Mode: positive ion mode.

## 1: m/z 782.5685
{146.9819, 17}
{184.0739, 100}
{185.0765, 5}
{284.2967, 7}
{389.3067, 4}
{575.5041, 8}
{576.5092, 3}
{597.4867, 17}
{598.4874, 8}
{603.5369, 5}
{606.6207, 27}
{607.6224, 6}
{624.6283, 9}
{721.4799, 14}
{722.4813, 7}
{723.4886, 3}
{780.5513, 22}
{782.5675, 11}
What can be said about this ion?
Tentative composition C44H81NO8P+. Likely class: Glycerophospholipids. Observed at 9.0 min.

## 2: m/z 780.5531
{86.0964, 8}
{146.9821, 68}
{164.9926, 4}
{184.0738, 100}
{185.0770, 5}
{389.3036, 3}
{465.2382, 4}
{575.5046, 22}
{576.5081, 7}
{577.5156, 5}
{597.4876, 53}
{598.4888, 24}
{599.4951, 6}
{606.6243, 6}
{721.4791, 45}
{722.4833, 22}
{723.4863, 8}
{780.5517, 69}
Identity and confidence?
Fragment formulas: 721.4791 C39H71NaO8P+, 577.5156 C35H70NaO4+, 146.9821 C2H5NaO4P+, 86.0964 C5H12N+. Tentative composition C42H80NNaO8P+. Likely class: Glycerophospholipids. Observed at 9.0 min.

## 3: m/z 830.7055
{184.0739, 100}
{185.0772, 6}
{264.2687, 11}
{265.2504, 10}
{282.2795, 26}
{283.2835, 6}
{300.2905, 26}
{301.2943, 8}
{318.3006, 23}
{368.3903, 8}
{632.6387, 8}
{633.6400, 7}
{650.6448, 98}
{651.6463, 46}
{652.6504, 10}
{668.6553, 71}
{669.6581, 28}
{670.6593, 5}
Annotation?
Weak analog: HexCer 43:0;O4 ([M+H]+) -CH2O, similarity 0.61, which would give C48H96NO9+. Precursor loses C6H10O5 to 668.6553, C6H12O6 to 650.6448. Observed at 9.4 min.

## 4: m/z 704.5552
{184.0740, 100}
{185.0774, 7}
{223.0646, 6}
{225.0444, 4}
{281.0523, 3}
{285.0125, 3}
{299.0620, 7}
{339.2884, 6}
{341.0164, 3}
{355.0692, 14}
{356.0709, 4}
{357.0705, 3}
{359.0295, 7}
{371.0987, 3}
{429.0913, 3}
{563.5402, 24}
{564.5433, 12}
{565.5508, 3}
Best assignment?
Fragment formulas: 563.5402 C37H71O3+, 339.2884 C21H39O3+, 184.0740 C5H15NO4P+. Tentative composition C39H79NO7P+. Likely class: Glycerophospholipids. Observed at 9.5 min.

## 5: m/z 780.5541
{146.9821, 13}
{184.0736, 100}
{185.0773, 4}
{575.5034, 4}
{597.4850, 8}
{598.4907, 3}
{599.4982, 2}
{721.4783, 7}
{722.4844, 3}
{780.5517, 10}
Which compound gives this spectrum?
Tentative composition C42H80NNaO8P+. Likely class: Glycerophospholipids. Observed at 9.6 min.

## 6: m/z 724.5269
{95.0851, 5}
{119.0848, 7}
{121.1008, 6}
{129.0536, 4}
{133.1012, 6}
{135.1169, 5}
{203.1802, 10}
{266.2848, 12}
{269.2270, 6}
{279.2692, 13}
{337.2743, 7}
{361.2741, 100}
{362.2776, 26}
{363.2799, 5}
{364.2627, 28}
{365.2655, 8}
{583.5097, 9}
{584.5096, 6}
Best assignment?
A weak lead: PE O-36:5, C41H74NO7P, [M+H]+. Observed at 9.6 min.

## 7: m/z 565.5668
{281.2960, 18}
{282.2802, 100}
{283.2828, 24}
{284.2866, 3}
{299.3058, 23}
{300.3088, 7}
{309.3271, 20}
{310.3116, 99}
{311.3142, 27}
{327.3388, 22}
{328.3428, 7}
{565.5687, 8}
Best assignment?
Fragments: 310.3116 C20H40NO+, 282.2802 C18H36NO+. [M+H]+ of C36H72N2O2; probably N-[2-(hexadecanoylamino)ethyl]octadecanamide, CCCCCCCCCCCCCCCCCC(=O)NCCNC(=O)CCCCCCCCCCCCCCC or a near isomer. Likely class: Fatty Acyls. Observed at 9.8 min.
Chance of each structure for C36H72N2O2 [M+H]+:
73% N-[2-(hexadecanoylamino)ethyl]octadecanamide, CCCCCCCCCCCCCCCCCC(=O)NCCNC(=O)CCCCCCCCCCCCCCC
27% not listed

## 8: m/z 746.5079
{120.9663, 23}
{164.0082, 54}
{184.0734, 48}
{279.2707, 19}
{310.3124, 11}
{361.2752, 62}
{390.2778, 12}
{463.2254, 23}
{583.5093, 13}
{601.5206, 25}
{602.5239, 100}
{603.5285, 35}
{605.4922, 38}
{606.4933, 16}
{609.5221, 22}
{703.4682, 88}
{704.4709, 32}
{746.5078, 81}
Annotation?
Tentative composition C41H74NNaO7P+. Observed at 9.8 min.

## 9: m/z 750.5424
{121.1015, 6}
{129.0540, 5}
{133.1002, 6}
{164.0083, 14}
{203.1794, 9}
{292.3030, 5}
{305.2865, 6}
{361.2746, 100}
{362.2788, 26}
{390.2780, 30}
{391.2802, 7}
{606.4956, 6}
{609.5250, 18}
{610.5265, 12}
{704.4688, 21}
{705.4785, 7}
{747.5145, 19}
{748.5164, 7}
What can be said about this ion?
C43H77NO7P+; most likely C43H76NO7P as [M+H]+. No structure assigned. Likely class: Glycerophospholipids. This scan alone may not settle the call. Observed at 9.8 min.

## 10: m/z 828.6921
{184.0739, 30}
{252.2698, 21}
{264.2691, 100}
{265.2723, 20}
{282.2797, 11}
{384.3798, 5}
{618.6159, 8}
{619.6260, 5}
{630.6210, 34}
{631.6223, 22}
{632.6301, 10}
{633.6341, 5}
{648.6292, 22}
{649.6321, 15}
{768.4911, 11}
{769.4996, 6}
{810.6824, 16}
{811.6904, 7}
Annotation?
Assigned ions: 648.6292 C42H82NO3+, 630.6210 C42H80NO2+, 264.2691 C18H34N+, 252.2698 C17H34N+. C48H94NO9+; most likely C48H93NO9 as [M+H]+. No structure assigned. Likely class: Sphingolipids. Observed at 9.9 min.
Chance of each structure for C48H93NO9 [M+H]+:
7% CCCCCCCCCCCCCC=CC(O)C(COC1OC(CO)C(O)C(O)C1O)NC(=O)OCCCCCCCCCCCCCCCCCCCCCCC
93% not listed

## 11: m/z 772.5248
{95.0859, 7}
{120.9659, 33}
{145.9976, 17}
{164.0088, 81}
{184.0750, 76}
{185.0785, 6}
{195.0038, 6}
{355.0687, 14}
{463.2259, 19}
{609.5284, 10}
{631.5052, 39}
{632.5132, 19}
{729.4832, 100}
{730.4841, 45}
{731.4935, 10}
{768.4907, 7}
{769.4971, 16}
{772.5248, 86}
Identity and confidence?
Tentative composition C43H76NNaO7P+. Likely class: Glycerophospholipids. This scan alone may not settle the call. Observed at 10.0 min.

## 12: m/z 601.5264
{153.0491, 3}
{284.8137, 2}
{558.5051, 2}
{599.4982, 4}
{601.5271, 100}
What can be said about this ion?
Reads as inorganic or metal-containing ion. This scan alone may not settle the call. Observed at 10.0 min.

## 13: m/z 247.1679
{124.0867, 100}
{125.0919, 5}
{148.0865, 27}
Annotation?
Fragment formulas: 148.0865 C8H10N3+, 124.0867 C6H10N3+. Tentative composition C12H19N6+. Observed at 10.4 min.

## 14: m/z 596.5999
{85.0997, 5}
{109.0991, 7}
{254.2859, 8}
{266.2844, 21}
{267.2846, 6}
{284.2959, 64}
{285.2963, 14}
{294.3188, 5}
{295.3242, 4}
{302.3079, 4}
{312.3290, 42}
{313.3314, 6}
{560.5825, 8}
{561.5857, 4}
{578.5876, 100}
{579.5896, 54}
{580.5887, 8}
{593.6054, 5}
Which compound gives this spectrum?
Tentative composition C38H78NO3+. This scan alone may not settle the call. Observed at 10.4 min.

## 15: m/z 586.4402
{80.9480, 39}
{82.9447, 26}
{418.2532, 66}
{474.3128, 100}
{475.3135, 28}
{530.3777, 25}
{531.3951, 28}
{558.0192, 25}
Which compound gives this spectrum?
Assigned ions: 531.3951 C33H56O3P+, 530.3777 C32H53NO3P+, 474.3128 C28H45NO3P+, 418.2532 C24H37NO3P+. Tentative composition C36H61NO3P+. Observed at 10.5 min.

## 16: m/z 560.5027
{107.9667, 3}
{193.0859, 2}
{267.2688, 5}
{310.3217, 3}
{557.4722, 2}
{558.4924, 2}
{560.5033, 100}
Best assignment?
Tentative composition C36H66NO3+. This scan alone may not settle the call. Observed at 10.7 min.

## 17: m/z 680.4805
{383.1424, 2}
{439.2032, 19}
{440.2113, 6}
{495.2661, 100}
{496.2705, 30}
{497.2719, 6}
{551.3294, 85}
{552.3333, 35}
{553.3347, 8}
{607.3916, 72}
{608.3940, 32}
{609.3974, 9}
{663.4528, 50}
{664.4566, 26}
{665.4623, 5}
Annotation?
Fragment formulas: 607.3916 C38H56O4P+, 551.3294 C34H48O4P+, 495.2661 C30H40O4P+. Likely Tris(2,4-di-tert-butylphenyl)phosphate, CC(C)(C)c1ccc(OP(=O)(Oc2ccc(C(C)(C)C)cc2C(C)(C)C)Oc2ccc(C(C)(C)C)cc2C(C)(C)C)c(C(C)(C)C)c1 (C42H63O4P, [M+NH4]+). Likely class: Organic phosphoric acids and derivatives. Observed at 11.0 min.
Chance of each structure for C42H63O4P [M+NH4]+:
80% Tris(2,4-di-tert-butylphenyl)phosphate, CC(C)(C)c1ccc(OP(=O)(Oc2ccc(C(C)(C)C)cc2C(C)(C)C)Oc2ccc(C(C)(C)C)cc2C(C)(C)C)c(C(C)(C)C)c1
20% not listed

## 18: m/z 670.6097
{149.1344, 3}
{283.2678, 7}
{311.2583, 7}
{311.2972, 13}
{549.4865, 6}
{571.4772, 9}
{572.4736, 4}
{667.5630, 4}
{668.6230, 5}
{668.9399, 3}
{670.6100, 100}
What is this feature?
Composition C42H81NNaO3+; not identified further. Another ion of the same compound would help confirm this. Observed at 11.3 min.

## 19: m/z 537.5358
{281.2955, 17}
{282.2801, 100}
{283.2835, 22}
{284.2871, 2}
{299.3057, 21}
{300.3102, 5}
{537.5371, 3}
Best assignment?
Fragments: 299.3057 C18H39N2O+, 282.2801 C18H36NO+, 281.2955 C18H37N2+. [M+H]+ of C34H68N2O2; a weak lead is N-[2-(hexadecanoylamino)ethyl]hexadecanamide, CCCCCCCCCCCCCCCC(=O)NCCNC(=O)CCCCCCCCCCCCCCC or something close to it. Observed at 11.5 min.
Chance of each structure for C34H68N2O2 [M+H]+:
68% N-[2-(hexadecanoylamino)ethyl]hexadecanamide, CCCCCCCCCCCCCCCC(=O)NCCNC(=O)CCCCCCCCCCCCCCC
32% not listed

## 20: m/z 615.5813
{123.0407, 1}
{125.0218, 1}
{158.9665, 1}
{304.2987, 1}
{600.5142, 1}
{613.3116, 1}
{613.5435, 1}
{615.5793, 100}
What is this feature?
Composition C38H76N2NaO2+; not identified further. Another ion of the same compound would help confirm this. Observed at 11.8 min.

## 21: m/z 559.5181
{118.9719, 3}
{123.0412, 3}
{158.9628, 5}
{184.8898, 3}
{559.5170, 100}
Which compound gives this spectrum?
Reads as inorganic or metal-containing ion. Observed at 12.0 min.

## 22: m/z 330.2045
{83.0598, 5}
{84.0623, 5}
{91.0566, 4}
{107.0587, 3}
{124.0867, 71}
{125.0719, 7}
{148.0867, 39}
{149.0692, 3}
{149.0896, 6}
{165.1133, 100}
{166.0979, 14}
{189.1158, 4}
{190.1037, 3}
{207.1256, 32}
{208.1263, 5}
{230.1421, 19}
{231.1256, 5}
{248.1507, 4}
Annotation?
Small ions: 125.0719 C6H9N2O+, 124.0867 C6H10N3+. Observed at 12.2 min.

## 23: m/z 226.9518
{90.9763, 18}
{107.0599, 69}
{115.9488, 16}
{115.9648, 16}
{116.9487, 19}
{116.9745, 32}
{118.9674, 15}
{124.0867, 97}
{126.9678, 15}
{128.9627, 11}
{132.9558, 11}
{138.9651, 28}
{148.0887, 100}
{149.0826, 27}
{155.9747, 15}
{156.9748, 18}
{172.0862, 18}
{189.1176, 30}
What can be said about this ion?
Reads as inorganic or metal-containing ion. This scan alone may not settle the call. Observed at 12.2 min.

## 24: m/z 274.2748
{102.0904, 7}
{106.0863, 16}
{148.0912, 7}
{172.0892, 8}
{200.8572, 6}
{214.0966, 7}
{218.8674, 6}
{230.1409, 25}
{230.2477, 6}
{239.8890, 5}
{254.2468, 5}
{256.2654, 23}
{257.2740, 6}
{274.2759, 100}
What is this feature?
Composition C16H36NO2+; not identified further. This scan alone may not settle the call. Observed at 12.2 min.

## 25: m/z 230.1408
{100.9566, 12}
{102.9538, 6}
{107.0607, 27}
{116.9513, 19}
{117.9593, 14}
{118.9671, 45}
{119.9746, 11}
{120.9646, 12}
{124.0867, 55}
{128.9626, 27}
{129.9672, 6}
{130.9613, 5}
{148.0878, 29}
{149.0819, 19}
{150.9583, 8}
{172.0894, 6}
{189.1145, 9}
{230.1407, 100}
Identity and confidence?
Tentative composition C12H16N5+. This scan alone may not settle the call. Observed at 12.2 min.

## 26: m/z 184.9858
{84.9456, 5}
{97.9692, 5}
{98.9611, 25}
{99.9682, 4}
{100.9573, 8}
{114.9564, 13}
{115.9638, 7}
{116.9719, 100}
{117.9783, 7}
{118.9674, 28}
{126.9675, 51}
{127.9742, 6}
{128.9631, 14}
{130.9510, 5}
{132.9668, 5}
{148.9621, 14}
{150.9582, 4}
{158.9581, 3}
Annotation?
Reads as inorganic or metal-containing ion. Observed at 12.2 min.

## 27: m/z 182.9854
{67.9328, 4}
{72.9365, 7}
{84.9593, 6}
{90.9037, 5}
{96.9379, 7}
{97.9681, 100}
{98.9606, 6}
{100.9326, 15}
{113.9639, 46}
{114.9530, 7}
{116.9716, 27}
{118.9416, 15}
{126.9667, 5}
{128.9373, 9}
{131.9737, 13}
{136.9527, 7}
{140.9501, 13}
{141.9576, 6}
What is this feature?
Reads as inorganic or metal-containing ion. Observed at 12.3 min.

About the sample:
Organism or sample type: Homo sapiens
Acquired on: maXis
Run details: material: saliva; time: time point 6; extract: methanol
Study: SEED - Saliva Metabolomics
Keywords: SEED, Saliva
